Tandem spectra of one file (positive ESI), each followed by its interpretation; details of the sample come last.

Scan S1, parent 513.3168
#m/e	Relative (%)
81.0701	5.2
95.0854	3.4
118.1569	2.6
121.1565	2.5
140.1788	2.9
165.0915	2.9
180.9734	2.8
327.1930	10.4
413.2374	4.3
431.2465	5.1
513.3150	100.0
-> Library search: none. No formula scored well. By mass alone: 165.0915 C10H13O2+, 95.0854 C7H11+, 81.0701 C6H9+. Eluted at 318 s.

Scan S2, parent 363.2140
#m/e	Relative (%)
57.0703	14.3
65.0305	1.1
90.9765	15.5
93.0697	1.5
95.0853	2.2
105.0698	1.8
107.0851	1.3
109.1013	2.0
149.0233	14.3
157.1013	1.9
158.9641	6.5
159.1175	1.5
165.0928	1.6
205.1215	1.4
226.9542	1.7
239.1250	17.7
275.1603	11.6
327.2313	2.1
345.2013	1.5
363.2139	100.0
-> Ion formula probably C19H32NaO5+. Eluted at 319 s.
Ranked candidates for C19H32O5 [M+Na]+: CCCC(=O)OCC1(CO)CC(=CCC(C(C)C)C(C)C)C(=O)O1 (29%); not listed (71%)
Fragment ions: 57.0703: C4H9+; 93.0697: C7H9+; 95.0853: C7H11+; 105.0698: C8H9+; 107.0851: C8H11+; 109.1013: C8H13+; 149.0233: C8H5O3+; 157.1013: C12H13+; 159.1175: C12H15+; 205.1215: C13H17O2+; 239.1250: C11H20NaO4+; 275.1603: C15H24NaO3+ loss of C4H8O2; 363.2139: C19H32NaO5+ (precursor)

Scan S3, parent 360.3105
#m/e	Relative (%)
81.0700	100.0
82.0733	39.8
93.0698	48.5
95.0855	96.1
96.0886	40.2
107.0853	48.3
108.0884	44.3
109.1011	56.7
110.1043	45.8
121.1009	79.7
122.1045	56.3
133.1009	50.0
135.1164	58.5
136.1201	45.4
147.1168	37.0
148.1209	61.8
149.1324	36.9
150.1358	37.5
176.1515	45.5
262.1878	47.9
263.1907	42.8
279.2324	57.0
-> Ion formula probably C20H42NO4+. The call may need more than this one scan. Eluted at 322 s.
Fragment ions: 81.0700: C6H9+; 93.0698: C7H9+; 95.0855: C7H11+; 107.0853: C8H11+; 109.1011: C8H13+; 121.1009: C9H13+; 133.1009: C10H13+; 135.1164: C10H15+; 147.1168: C11H15+; 149.1324: C11H17+; 279.2324: C18H31O2+ loss of C2H11NO2

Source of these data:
Source: Homo sapiens
Acquired on: Q Exactive
Preparation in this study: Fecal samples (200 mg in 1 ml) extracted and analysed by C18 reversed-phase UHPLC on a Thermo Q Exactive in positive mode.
Material: stool
Method: C18 RP UHPLC positive, Q Exactive
Treatment: stored in buffer
Project: Neurogerm Core buffer-stored samples.
Repository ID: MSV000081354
